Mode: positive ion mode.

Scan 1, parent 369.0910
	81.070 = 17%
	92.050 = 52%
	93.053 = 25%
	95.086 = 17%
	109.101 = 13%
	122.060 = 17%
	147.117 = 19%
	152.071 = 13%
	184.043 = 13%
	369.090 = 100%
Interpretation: Fragments with one fitting formula: 122.060 C7H8NO+, 109.101 C8H13+, 95.086 C7H11+, 92.050 C6H6N+, 81.070 C6H9+. No formula scored well. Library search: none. RT 345 s.

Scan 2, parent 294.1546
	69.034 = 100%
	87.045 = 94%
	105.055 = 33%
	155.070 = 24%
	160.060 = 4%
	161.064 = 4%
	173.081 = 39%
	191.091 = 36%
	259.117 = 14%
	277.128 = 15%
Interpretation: Precursor loses H2O + NH3 to 259.117. Likely 3R-[3R-(3R-Hydroxybutyryloxy)-butyryloxy)buteric acid, CC(O)CC(=O)OC(C)CC(=O)OC(C)CC(=O)O (C12H20O7, [M+NH4]+). RT 339 s.
Ranked candidates for C12H20O7 [M+NH4]+: 3R-[3R-(3R-Hydroxybutyryloxy)-butyryloxy)buteric acid, CC(O)CC(=O)OC(C)CC(=O)OC(C)CC(=O)O (0.71); 2-[3-(4-hydroxybutanoyloxy)butanoyloxy]butanoic acid, CCC(OC(=O)CC(C)OC(=O)CCCO)C(=O)O (0.04); none of these (0.25)

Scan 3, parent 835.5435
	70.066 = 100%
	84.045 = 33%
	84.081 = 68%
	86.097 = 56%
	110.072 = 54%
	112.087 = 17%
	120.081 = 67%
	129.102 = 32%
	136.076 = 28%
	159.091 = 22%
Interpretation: Fragments with one fitting formula: 120.081 C8H10N+, 110.072 C5H8N3+, 86.097 C5H12N+, 84.081 C5H10N+, 70.066 C4H8N+. Often a marker: 120.081 (phenylalanine immonium), 110.072 (histidine immonium), 84.081 (lysine or pipecolate immonium); isomers are possible. No formula scored well. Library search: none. RT 335 s.

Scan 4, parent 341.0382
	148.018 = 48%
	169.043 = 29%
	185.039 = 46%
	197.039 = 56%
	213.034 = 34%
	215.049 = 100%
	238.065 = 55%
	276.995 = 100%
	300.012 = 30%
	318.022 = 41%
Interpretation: No formula scored well. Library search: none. RT 344 s.

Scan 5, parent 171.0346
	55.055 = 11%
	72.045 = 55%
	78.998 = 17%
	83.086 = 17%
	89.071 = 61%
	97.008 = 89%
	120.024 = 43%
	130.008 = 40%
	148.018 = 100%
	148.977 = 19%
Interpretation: No formula scored well. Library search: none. RT 335 s.

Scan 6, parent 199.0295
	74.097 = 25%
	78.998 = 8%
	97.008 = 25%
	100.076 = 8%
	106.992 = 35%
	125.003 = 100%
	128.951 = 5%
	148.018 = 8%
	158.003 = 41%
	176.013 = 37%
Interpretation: No formula scored well. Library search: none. RT 334 s.

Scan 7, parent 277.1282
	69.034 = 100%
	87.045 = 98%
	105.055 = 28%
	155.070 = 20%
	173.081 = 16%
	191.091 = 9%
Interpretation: Likely 3R-[3R-(3R-Hydroxybutyryloxy)-butyryloxy)buteric acid, CC(O)CC(=O)OC(C)CC(=O)OC(C)CC(=O)O (C12H20O7, [M+H]+). RT 339 s.
Ranked candidates for C12H20O7 [M+H]+: 3R-[3R-(3R-Hydroxybutyryloxy)-butyryloxy)buteric acid, CC(O)CC(=O)OC(C)CC(=O)OC(C)CC(=O)O (0.76); none of these (0.24)

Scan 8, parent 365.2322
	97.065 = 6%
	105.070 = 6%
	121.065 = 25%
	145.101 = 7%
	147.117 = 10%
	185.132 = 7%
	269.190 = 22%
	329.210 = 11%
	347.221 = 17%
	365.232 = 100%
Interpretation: [M+H]+ of C21H32O5; best candidate, uncertain: 20alpha-Dihydrocortisol, CC12CCC(=O)C=C1CCC1C2C(O)CC2(C)C1CCC2(O)C(O)CO. RT 340 s.
Ranked candidates for C21H32O5 [M+H]+: 20alpha-Dihydrocortisol, CC12CCC(=O)C=C1CCC1C2C(O)CC2(C)C1CCC2(O)C(O)CO (0.60); CC12C(=CC(=O)CC1O)CCC1C2CCC2(C)C1CCC2(O)C(O)CO (0.08); none of these (0.32)

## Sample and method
Organism or sample type: Homo sapiens
Study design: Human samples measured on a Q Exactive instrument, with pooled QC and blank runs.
This injection: method: Q Exactive
Study: data grenoble-08-06-2020-blabla
Tags: chu
